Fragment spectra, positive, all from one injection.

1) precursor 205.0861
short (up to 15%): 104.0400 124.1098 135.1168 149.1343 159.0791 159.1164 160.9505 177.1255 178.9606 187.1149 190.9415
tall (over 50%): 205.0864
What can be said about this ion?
Tentative composition C12H13O3+. A better scan would help confirm this. Retention 12.5 min.

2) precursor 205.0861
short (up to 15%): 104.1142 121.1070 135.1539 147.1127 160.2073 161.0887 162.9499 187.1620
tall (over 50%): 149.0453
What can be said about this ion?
Tentative composition C12H13O3+. A better scan would help confirm this. Some main peaks are unassigned, so the spectrum may be mixed. Retention 12.5 min.

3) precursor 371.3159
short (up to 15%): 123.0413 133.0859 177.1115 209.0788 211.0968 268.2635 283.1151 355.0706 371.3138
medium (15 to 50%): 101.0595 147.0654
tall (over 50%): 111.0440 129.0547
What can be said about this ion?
Tentatively Di(2-ethylhexyl) adipate, CCCCC(CC)COC(=O)CCCCC(=O)OCC(CC)CCCC (C22H42O4, [M+H]+). Retention 12.5 min.
Annotated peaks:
  371.3138 precursor
  147.0654 C6H11O4+
  129.0547 C6H9O3+
  111.0440 C6H7O2+
  101.0595 C5H9O2+
Ranked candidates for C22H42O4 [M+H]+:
  Di(2-ethylhexyl) adipate, CCCCC(CC)COC(=O)CCCCC(=O)OCC(CC)CCCC 0.67
  Dioctyl adipate, CCCCCCCCOC(=O)CCCCC(=O)OCCCCCCCC 0.11
  other 0.22

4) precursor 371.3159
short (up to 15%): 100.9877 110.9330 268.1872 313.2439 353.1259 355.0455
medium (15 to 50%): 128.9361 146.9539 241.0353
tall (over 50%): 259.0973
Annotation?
Composition C22H43O4+; not identified further. A better scan would help confirm this. Some main peaks are unassigned, so the spectrum may be mixed. Retention 12.5 min.

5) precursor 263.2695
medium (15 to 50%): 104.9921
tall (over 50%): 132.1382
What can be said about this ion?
Tentative composition C14H35N2O2+. A better scan would help confirm this. Retention 12.5 min.
Annotated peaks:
  132.1382 C7H18NO+

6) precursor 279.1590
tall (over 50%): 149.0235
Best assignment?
Likely formula C16H22O4 ([M+H]+, ion C16H23O4+). Class: Benzene and substituted derivatives. A better scan would help confirm this. Retention 12.6 min.
Annotated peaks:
  149.0235 C8H5O3+
Ranked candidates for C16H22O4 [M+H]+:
  Diisobutyl phthalate, CC(C)COC(=O)c1ccccc1C(=O)OCC(C)C 0.25
  Dibutyl phthalate, CCCCOC(=O)c1ccccc1C(=O)OCCCC 0.06
  MEHP, CCCCC(CC)COC(=O)c1ccccc1C(=O)O 0.04
  Octyl hydrogen phthalate, CCCCCCCCOC(=O)c1ccccc1C(=O)O 0.04
  2-Methyl butyl propyl phthalate, CCCOC(=O)c1ccccc1C(=O)OCC(C)CC 0.03
  other 0.58

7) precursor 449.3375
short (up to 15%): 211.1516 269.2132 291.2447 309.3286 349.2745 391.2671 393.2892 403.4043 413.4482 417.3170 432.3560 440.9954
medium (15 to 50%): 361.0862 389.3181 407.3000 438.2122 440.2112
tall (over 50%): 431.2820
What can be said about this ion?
Tentative composition C26H45N2O4+. A better scan would help confirm this. Some main peaks are unassigned, so the spectrum may be mixed. Retention 12.6 min.

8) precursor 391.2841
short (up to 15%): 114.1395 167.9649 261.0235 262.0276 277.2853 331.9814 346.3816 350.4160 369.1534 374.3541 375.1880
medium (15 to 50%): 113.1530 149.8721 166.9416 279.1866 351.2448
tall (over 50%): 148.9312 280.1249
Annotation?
Tentative composition C24H39O4+. A better scan would help confirm this. Some main peaks are unassigned, so the spectrum may be mixed. Retention 12.6 min.

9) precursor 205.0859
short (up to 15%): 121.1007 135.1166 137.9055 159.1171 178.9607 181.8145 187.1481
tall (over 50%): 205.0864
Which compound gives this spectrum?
Tentative composition C12H13O3+. A better scan would help confirm this. Retention 12.7 min.

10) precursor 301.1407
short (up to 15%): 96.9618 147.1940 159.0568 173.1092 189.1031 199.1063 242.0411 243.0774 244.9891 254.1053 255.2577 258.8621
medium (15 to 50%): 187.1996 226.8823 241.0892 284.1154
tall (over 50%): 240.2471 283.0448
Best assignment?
Composition C16H22NaO4+; not identified further. Another ion of the same compound would help confirm this. Some main peaks are unassigned, so the spectrum may be mixed. Retention 12.7 min.

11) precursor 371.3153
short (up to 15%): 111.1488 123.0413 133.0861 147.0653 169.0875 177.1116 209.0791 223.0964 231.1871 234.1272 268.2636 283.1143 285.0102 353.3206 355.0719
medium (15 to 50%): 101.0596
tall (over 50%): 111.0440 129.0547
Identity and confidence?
Tentatively Di(2-ethylhexyl) adipate, CCCCC(CC)COC(=O)CCCCC(=O)OCC(CC)CCCC (C22H42O4, [M+H]+). Class: Fatty Acyls. Retention 12.8 min.
Annotated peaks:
  147.0653 C6H11O4+
  129.0547 C6H9O3+
  111.0440 C6H7O2+
  101.0596 C5H9O2+
Ranked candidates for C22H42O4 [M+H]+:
  Di(2-ethylhexyl) adipate, CCCCC(CC)COC(=O)CCCCC(=O)OCC(CC)CCCC 0.66
  Dioctyl adipate, CCCCCCCCOC(=O)CCCCC(=O)OCCCCCCCC 0.11
  other 0.23

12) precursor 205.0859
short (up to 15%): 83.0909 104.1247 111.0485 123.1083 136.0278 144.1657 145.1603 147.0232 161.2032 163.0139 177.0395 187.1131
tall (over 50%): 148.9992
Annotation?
Tentative composition C12H13O3+. A better scan would help confirm this. Some main peaks are unassigned, so the spectrum may be mixed. Retention 12.9 min.

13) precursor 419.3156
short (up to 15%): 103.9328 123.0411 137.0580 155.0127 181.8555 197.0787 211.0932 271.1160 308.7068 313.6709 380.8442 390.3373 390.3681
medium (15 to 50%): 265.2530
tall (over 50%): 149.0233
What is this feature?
Tentative composition C26H43O4+. Retention 12.9 min.
Annotated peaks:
  265.2530 C18H33O+
  149.0233 C8H5O3+

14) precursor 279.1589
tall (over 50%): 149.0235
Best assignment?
Likely formula C16H22O4 ([M+H]+, ion C16H23O4+). Retention 13.0 min.
Annotated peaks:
  149.0235 C8H5O3+
Ranked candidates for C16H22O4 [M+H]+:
  Dibutyl phthalate, CCCCOC(=O)c1ccccc1C(=O)OCCCC 0.26
  Diisobutyl phthalate, CC(C)COC(=O)c1ccccc1C(=O)OCC(C)C 0.07
  Octyl hydrogen phthalate, CCCCCCCCOC(=O)c1ccccc1C(=O)O 0.05
  other 0.62

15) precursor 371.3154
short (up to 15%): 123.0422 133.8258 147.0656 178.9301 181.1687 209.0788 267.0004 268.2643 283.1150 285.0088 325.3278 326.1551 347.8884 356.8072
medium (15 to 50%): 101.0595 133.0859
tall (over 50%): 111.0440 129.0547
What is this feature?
Tentatively Di(2-ethylhexyl) adipate, CCCCC(CC)COC(=O)CCCCC(=O)OCC(CC)CCCC (C22H42O4, [M+H]+). Retention 13.0 min.
Annotated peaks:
  147.0656 C6H11O4+
  129.0547 C6H9O3+
  111.0440 C6H7O2+
  101.0595 C5H9O2+
Ranked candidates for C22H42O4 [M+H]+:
  Di(2-ethylhexyl) adipate, CCCCC(CC)COC(=O)CCCCC(=O)OCC(CC)CCCC 0.66
  Dioctyl adipate, CCCCCCCCOC(=O)CCCCC(=O)OCCCCCCCC 0.11
  other 0.23

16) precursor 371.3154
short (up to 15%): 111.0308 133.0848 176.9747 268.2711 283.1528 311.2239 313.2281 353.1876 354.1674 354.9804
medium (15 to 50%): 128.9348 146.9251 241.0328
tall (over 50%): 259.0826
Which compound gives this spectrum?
Composition C22H43O4+; not identified further. A better scan would help confirm this. Some main peaks are unassigned, so the spectrum may be mixed. Retention 13.0 min.

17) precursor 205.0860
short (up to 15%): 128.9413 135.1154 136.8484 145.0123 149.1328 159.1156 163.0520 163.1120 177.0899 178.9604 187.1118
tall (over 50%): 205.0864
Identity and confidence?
Tentative composition C12H13O3+. A better scan would help confirm this. Retention 13.1 min.

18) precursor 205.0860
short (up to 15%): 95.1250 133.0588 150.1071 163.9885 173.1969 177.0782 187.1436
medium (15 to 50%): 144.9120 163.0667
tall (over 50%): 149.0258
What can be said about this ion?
Tentative composition C12H13O3+. A better scan would help confirm this. Some main peaks are unassigned, so the spectrum may be mixed. Retention 13.1 min.

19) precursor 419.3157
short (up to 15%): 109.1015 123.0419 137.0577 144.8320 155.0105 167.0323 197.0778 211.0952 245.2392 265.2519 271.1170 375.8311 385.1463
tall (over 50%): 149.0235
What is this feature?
Tentatively Diisononyl phthalate, CC(C)CCCCCCOC(=O)c1ccccc1C(=O)OCCCCCCC(C)C or a related isomer (C26H42O4, [M+H]+). Retention 13.1 min.
Annotated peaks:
  265.2519 C18H33O+
  149.0235 C8H5O3+
Ranked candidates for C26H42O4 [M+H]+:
  Diisononyl phthalate, CC(C)CCCCCCOC(=O)c1ccccc1C(=O)OCCCCCCC(C)C 0.62
  Octyl decyl phthalate, CCCCCCCCCCOC(=O)c1ccccc1C(=O)OCCCCCCCC 0.03
  Dinonyl phthalate, CCCCCCCCCOC(=O)c1ccccc1C(=O)OCCCCCCCCC 0.03
  other 0.32

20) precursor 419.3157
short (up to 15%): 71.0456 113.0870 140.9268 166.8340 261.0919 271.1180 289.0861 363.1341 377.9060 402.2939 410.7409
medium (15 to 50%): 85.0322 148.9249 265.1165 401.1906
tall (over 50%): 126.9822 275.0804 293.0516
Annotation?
Composition C26H43O4+; not identified further. A better scan would help confirm this. Some main peaks are unassigned, so the spectrum may be mixed. Retention 13.1 min.

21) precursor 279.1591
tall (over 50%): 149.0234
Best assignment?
Likely formula C16H22O4 ([M+H]+, ion C16H23O4+). A better scan would help confirm this. Retention 13.2 min.
Annotated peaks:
  149.0234 C8H5O3+
Ranked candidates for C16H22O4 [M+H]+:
  Diisobutyl phthalate, CC(C)COC(=O)c1ccccc1C(=O)OCC(C)C 0.30
  Dibutyl phthalate, CCCCOC(=O)c1ccccc1C(=O)OCCCC 0.05
  Octyl hydrogen phthalate, CCCCCCCCOC(=O)c1ccccc1C(=O)O 0.05
  other 0.60

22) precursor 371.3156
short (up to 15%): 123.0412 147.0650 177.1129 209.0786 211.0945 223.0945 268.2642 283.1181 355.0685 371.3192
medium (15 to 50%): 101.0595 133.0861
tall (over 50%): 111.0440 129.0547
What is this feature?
Tentatively Di(2-ethylhexyl) adipate, CCCCC(CC)COC(=O)CCCCC(=O)OCC(CC)CCCC (C22H42O4, [M+H]+). Class: Fatty Acyls. Retention 13.2 min.
Annotated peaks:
  371.3192 precursor
  147.0650 C6H11O4+
  129.0547 C6H9O3+
  111.0440 C6H7O2+
  101.0595 C5H9O2+
Ranked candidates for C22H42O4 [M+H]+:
  Di(2-ethylhexyl) adipate, CCCCC(CC)COC(=O)CCCCC(=O)OCC(CC)CCCC 0.67
  Dioctyl adipate, CCCCCCCCOC(=O)CCCCC(=O)OCCCCCCCC 0.11
  other 0.22

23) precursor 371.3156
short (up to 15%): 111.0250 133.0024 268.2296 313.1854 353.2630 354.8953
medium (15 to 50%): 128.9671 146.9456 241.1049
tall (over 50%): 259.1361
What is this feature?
Composition C22H43O4+; not identified further. A better scan would help confirm this. Some main peaks are unassigned, so the spectrum may be mixed. Retention 13.2 min.

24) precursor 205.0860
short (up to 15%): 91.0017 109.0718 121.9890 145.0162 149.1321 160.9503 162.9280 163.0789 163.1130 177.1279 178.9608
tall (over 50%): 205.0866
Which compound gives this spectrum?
Composition C12H13O3+; not identified further. A better scan would help confirm this. Retention 13.3 min.

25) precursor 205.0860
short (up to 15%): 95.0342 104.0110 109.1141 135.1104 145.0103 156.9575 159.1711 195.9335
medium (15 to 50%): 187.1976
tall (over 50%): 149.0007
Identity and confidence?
Composition C12H13O3+; not identified further. A better scan would help confirm this. Some main peaks are unassigned, so the spectrum may be mixed. Retention 13.3 min.

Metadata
Acquired on: LTQ Velos ETD
Study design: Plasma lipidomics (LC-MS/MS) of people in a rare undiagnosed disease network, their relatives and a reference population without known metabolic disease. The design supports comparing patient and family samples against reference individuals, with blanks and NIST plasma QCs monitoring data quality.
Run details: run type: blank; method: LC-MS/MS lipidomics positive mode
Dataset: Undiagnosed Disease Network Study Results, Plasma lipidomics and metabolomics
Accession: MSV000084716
